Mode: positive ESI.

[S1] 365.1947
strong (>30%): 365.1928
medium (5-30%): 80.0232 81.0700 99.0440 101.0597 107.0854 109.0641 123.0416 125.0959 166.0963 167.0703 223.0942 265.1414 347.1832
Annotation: Losses from the precursor: H2O to 347.1832. Fragments with one fitting formula: 167.0703 C9H11O3+, 125.0959 C8H13O+, 107.0854 C8H11+, 101.0597 C5H9O2+, 99.0440 C5H7O2+, 81.0700 C6H9+. RT 4.7 min.

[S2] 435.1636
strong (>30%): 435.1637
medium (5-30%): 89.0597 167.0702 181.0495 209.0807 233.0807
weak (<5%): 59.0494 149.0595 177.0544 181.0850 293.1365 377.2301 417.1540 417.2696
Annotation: C22H27O9+; most likely C22H26O9 as [M+H]+. No structure assigned. A better scan would help confirm this. Estimated probability 0.86. RT 4.7 min.
Ranked candidates for C22H26O9 [M+H]+: 28% Ciwujiatone, COc1cc(C(=O)C2COC(c3cc(OC)c(O)c(OC)c3)C2CO)cc(OC)c1O; 72% none of these
Peaks: 435.1637 C22H27O9+ precursor; 417.1540 C22H25O8+ (loss of H2O); 233.0807 C13H13O4+; 209.0807 C11H13O4+; 181.0850 C10H13O3+; 181.0495 C9H9O4+; 177.0544 C10H9O3+; 167.0702 C9H11O3+; 149.0595 C9H9O2+; 89.0597 C4H9O2+; 59.0494 C3H7O+

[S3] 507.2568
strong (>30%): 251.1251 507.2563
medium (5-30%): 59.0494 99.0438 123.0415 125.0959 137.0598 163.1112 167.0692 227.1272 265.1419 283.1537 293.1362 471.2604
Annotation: C25H40NaO9+; most likely C25H40O9 as [M+Na]+. No structure assigned. Estimated probability 0.76. RT 4.7 min.
Peaks: 507.2563 C25H40NaO9+ precursor; 293.1362 C14H22NaO5+; 283.1537 C15H23O5+; 265.1419 C13H22NaO4+; 251.1251 C12H20NaO4+; 227.1272 C12H19O4+; 167.0692 C9H11O3+; 163.1112 C11H15O+; 137.0598 C8H9O2+; 125.0959 C8H13O+; 123.0415 C5H8NaO2+; 99.0438 C5H7O2+; 59.0494 C3H7O+

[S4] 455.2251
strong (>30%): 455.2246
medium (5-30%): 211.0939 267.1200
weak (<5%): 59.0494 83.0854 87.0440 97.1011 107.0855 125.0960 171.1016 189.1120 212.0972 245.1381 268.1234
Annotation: Ion formula probably C21H36NaO9+. RT 4.8 min.
Peaks: 455.2246 C21H36NaO9+ precursor; 267.1200 C12H20NaO5+; 245.1381 C12H21O5+; 211.0939 C9H16NaO4+; 189.1120 C9H17O4+; 171.1016 C9H15O3+; 125.0960 C8H13O+; 97.1011 C7H13+; 87.0440 C4H7O2+; 83.0854 C6H11+; 59.0494 C3H7O+

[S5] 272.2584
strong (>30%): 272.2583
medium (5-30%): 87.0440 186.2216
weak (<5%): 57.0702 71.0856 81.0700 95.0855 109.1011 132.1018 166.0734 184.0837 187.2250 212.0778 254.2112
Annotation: [M]+ of C16H34NO2; probably 3-carboxypropyl-decyl-dimethylazanium, CCCCCCCCCC[N+](C)(C)CCCC(=O)O or a near isomer. Estimated probability 0.74. RT 4.8 min.
Ranked candidates for C16H34NO2 [M]+: 74% 3-carboxypropyl-decyl-dimethylazanium, CCCCCCCCCC[N+](C)(C)CCCC(=O)O; 26% none of these
Peaks: 272.2583 C16H34NO2+ precursor; 186.2216 C12H28N+ (loss of C4H6O2); 132.1018 C6H14NO2+; 95.0855 C7H11+; 87.0440 C4H7O2+; 81.0700 C6H9+; 57.0702 C4H9+

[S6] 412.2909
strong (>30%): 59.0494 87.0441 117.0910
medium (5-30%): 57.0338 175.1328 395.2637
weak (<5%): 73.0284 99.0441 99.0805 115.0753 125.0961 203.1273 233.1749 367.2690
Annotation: Ion formula probably C19H42NO8+. Estimated probability 0.66. RT 4.8 min.
Ranked candidates for C19H38O8 [M+NH4]+: 10% CC(COC(C)COC(C)COC(C)COC(C)COC(C)CO)OC=O (in silico); 6% CC(O)COC(C)COC(C)COC(C)COC(C)COC(C)COC=O (in silico); 84% none of these
Peaks: 395.2637 C19H39O8+ (loss of NH3); 233.1749 C12H25O4+; 175.1328 C9H19O3+; 117.0910 C6H13O2+; 87.0441 C4H7O2+; 73.0284 C3H5O2+; 59.0494 C3H7O+; 57.0338 C3H5O+

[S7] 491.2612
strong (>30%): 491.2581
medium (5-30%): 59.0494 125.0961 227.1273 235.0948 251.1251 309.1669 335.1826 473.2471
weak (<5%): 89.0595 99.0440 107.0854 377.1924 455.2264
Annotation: Ranked ion formulas (unconfirmed): C25H40NaO8+ 0.66. The first would be C25H40O8 as [M+Na]+. Assuming C25H40NaO8+: fragments: 377.1924 C19H30NaO6+, 335.1826 C17H28NaO5+, 309.1669 C15H26NaO5+, 251.1251 C12H20NaO4+, 235.0948 C11H16NaO4+, 227.1273 C12H19O4+, 125.0961 C8H13O+, 107.0854 C8H11+, 99.0440 C5H7O2+, 89.0595 C4H9O2+, 59.0494 C3H7O+. RT 4.8 min.

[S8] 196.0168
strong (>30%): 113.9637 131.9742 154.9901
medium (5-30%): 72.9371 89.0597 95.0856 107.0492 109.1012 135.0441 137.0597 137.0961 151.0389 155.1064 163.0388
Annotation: Reads as iron adduct ion (FeC6H10N3O+). Estimated probability 0.60. RT 4.8 min.

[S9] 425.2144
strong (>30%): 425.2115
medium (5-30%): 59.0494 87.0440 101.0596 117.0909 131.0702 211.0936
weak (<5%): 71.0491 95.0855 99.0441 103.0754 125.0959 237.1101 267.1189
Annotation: Fragments with one fitting formula: 131.0702 C6H11O3+, 125.0959 C8H13O+, 117.0909 C6H13O2+, 103.0754 C5H11O2+, 101.0596 C5H9O2+, 99.0441 C5H7O2+, 95.0855 C7H11+, 87.0440 C4H7O2+, 71.0491 C4H7O+, 59.0494 C3H7O+. Ranked ion formulas (unconfirmed): C20H34NaO8+ 0.29. RT 4.8 min.

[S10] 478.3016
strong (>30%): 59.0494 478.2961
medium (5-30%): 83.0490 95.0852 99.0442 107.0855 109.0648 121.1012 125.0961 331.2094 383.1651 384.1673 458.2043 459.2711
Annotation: C23H44NO9+; most likely C23H40O9 as [M+NH4]+. No structure assigned. Estimated probability 0.83. RT 4.8 min.
Peaks: 478.2961 C23H44NO9+ precursor; 125.0961 C8H13O+; 121.1012 C9H13+; 109.0648 C7H9O+; 107.0855 C8H11+; 99.0442 C5H7O2+; 95.0852 C7H11+; 83.0490 C5H7O+; 59.0494 C3H7O+

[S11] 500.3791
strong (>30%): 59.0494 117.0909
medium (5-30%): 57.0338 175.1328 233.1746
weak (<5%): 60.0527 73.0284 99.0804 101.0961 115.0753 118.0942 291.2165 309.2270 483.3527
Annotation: [M+NH4]+ of C24H50O9, probably PPG (8), CC(O)COC(C)COC(C)COC(C)COC(C)COC(C)COC(C)COC(C)CO. Estimated probability 0.72. RT 4.8 min.
Ranked candidates for C24H50O9 [M+NH4]+: 72% PPG (8), CC(O)COC(C)COC(C)COC(C)COC(C)COC(C)COC(C)COC(C)CO; 6% CC(O)COC(C)COC(C)COC(C)COCC(C)OCC(C)OCC(C)OCC(C)O; 22% none of these
Peaks: 483.3527 C24H51O9+ (loss of NH3); 233.1746 C12H25O4+; 175.1328 C9H19O3+; 117.0909 C6H13O2+; 59.0494 C3H7O+; 57.0338 C3H5O+

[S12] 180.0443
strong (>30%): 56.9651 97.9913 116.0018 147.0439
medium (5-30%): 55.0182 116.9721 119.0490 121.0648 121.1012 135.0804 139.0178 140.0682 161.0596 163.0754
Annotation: Fragments with one fitting formula: 55.0182 C3H3O+. RT 4.9 min.

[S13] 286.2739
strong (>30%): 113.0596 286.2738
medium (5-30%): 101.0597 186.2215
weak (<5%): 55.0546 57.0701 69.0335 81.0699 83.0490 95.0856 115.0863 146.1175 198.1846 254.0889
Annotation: C17H36NO2+; most likely C17H36NO2 as [M]+. No structure assigned. Estimated probability 0.71. RT 4.9 min.
Ranked candidates for C17H36NO2 [M]+: 11% CCCCCCCCCC[N+](C)(C)CCCCC(=O)O (in silico); 89% none of these
Peaks: 286.2738 C17H36NO2+ precursor; 186.2215 C12H28N+; 113.0596 C6H9O2+; 101.0597 C5H9O2+; 83.0490 C5H7O+; 69.0335 C4H5O+; 55.0546 C4H7+

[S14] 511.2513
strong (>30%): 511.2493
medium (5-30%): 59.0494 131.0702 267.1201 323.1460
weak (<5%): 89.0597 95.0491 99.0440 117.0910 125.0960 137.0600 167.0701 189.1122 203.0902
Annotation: Ion formula probably C24H40NaO10+. Estimated probability 0.63. RT 4.9 min.
Peaks: 511.2493 C24H40NaO10+ precursor; 323.1460 C15H24NaO6+; 267.1201 C12H20NaO5+; 189.1122 C9H17O4+; 167.0701 C9H11O3+; 137.0600 C8H9O2+; 131.0702 C6H11O3+; 125.0960 C8H13O+; 117.0910 C6H13O2+; 99.0440 C5H7O2+; 95.0491 C6H7O+; 89.0597 C4H9O2+; 59.0494 C3H7O+

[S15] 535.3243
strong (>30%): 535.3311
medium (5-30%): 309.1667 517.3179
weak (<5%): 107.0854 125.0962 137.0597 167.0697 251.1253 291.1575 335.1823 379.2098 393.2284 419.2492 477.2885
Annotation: Fragments with one fitting formula: 125.0962 C8H13O+, 107.0854 C8H11+. RT 4.9 min.

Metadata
Source given for the study: built environment
Instrument: Q Exactive
Study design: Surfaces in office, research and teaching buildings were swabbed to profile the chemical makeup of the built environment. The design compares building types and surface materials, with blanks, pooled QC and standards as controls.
Setting: research building
Surface location: 2nd floor west lounge
Extract: 50% ethanol
Material: whiteboard surface swab
Method: C18 positive ESI Q Exactive Plus
Dataset: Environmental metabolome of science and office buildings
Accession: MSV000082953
